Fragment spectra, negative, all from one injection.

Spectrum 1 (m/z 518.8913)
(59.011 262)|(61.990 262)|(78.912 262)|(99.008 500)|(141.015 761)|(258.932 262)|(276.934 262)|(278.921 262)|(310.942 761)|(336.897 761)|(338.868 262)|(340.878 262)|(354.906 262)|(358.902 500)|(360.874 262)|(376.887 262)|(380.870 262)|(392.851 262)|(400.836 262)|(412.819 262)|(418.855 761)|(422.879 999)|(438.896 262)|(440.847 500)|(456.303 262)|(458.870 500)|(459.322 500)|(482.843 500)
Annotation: Precursor loses C6H6 to 440.847. The spectrum may be mixed. Elutes at 9.6 min.

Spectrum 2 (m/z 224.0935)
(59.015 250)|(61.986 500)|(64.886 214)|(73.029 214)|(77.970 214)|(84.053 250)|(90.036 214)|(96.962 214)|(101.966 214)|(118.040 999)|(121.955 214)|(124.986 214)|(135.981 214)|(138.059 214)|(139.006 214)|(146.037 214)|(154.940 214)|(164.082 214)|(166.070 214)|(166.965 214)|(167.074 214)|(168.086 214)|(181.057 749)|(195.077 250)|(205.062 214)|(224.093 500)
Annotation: Low-mass fragments fit 73.029 C3H5O2-, 59.015 C2H3O2-. Elutes at 9.6 min.

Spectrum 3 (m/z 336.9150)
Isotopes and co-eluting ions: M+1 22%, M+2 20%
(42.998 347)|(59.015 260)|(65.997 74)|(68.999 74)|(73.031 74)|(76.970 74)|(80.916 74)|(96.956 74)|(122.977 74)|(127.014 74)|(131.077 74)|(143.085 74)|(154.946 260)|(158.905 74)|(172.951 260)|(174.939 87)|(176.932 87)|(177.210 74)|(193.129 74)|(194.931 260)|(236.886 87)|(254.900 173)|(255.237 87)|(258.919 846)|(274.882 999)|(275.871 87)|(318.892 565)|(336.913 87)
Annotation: Low-mass fragments fit 73.031 C3H5O2-, 59.015 C2H3O2-. Elutes at 9.6 min.

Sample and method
Source: Haliotis discus hannai
MS platform: ABI Sciex 5600 TripleTOF
Acclimation: 30 °C for 62 days
Material: hepatopancreas
Treatment: 31 °C acute heat for 3 hours
Method: negative ion mode, HILIC
Sample metadata: heat exposure: group H exposure to 31°C for 3hours; chromatography: HILIC; Acquity UPLC BEH Amide (100 x 2.1mm, 1.7µm)
Study: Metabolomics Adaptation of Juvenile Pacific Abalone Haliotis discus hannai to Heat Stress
